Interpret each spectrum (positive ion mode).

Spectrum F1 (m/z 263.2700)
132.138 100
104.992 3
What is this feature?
Ion formula probably C14H35N2O2+. Estimated probability 0.74. Retention 25.8 min.
Peaks: 132.138 = C7H18NO+

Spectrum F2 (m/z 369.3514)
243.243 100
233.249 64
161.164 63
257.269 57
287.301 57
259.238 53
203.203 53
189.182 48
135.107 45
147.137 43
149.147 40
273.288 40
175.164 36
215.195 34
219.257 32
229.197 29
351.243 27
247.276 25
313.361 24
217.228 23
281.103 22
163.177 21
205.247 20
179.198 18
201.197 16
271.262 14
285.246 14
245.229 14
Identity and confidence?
Ion formula probably C27H45+. A better scan would help confirm this. Some main peaks are unassigned, so the spectrum may be mixed. Retention 25.8 min.

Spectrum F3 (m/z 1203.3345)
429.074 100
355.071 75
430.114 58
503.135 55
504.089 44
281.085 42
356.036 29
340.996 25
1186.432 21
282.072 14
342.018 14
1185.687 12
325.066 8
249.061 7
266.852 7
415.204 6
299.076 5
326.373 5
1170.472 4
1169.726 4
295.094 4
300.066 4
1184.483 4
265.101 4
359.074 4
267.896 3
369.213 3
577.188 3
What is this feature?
Reads as siloxane background ion. A better scan would help confirm this. Estimated probability 0.93. Retention 25.9 min.

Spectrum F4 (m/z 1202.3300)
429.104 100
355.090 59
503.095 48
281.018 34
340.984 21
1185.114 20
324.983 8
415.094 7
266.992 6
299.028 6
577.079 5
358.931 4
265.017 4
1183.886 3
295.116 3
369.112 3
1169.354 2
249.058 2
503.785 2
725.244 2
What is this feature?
Reads as siloxane background ion. A better scan would help confirm this. Estimated probability 0.93. Retention 25.9 min.

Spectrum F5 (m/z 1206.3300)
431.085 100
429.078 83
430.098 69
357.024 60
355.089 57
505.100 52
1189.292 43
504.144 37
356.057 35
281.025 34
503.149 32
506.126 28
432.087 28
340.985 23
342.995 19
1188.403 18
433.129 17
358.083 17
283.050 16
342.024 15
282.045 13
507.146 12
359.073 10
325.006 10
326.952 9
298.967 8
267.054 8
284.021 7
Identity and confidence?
Reads as siloxane background ion. A better scan would help confirm this. Estimated probability 0.93. Retention 25.9 min.

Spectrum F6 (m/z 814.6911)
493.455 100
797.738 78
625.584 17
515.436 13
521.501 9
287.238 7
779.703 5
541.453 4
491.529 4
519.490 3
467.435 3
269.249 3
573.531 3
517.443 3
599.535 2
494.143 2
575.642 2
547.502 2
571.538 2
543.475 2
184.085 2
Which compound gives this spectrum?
Ion formula probably C51H92NO6+. Some main peaks are unassigned, so the spectrum may be mixed. Retention 26.0 min.

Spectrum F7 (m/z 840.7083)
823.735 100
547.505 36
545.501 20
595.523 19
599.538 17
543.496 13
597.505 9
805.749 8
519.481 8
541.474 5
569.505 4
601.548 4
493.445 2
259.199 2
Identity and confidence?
The ion is C53H94NO6+. A better scan would help confirm this. Retention 26.0 min.

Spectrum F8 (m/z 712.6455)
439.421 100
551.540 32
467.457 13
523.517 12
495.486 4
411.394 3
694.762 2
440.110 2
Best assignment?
The ion is C43H86NO6+. A better scan would help confirm this. Retention 26.1 min.

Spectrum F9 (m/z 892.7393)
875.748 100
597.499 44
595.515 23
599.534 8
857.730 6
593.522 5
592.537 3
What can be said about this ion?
Ion formula probably C57H98NO6+. A better scan would help confirm this. Some main peaks are unassigned, so the spectrum may be mixed. Retention 26.1 min.

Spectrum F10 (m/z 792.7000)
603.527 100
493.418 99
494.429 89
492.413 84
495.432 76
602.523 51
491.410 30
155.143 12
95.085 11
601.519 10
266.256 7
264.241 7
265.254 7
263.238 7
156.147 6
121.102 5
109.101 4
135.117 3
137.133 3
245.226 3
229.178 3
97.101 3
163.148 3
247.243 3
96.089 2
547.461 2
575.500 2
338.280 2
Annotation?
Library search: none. Formula: undetermined. Low-mass fragments fit 155.143 C10H19O+, 95.085 C7H11+. Retention 26.2 min.

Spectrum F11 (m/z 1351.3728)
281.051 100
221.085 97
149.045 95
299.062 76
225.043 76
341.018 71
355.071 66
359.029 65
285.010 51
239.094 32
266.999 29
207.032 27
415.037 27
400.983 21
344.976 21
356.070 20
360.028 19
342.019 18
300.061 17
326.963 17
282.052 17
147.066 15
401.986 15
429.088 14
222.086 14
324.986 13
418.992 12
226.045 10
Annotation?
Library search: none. Formula: undetermined. Low-mass fragments fit 149.045 C5H9O5+, 147.066 C6H11O4+. Retention 26.4 min.

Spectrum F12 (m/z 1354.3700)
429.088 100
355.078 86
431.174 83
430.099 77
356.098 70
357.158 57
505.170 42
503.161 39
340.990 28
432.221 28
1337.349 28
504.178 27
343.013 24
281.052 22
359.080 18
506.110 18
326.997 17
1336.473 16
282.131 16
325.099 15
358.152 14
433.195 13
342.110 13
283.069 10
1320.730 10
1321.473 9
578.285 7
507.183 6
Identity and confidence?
Reads as siloxane background ion. A better scan would help confirm this. Estimated probability 0.93. Retention 26.4 min.

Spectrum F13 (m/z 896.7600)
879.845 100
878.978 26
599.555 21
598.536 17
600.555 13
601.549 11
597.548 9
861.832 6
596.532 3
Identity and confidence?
Ion formula probably C57H100NO6+. What was isolated is the M+2 isotope of that ion. Retention 26.5 min.

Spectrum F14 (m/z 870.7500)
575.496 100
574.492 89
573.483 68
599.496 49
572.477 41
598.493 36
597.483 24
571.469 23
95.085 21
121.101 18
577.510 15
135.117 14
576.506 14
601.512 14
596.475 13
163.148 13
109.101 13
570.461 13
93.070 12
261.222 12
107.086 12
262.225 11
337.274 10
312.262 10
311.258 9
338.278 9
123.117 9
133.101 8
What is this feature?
Ion formula probably C55H100NO6+. A better scan would help confirm this. Retention 26.5 min.

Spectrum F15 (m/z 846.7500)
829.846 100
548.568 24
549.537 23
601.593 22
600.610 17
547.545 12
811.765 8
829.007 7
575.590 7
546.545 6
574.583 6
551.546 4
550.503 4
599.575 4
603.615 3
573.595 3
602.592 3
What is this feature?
Ion formula probably C53H100NO6+. A better scan would help confirm this. Some main peaks are unassigned, so the spectrum may be mixed. Retention 26.8 min.

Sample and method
Source: Homo sapiens
MS platform: LTQ Velos ETD
This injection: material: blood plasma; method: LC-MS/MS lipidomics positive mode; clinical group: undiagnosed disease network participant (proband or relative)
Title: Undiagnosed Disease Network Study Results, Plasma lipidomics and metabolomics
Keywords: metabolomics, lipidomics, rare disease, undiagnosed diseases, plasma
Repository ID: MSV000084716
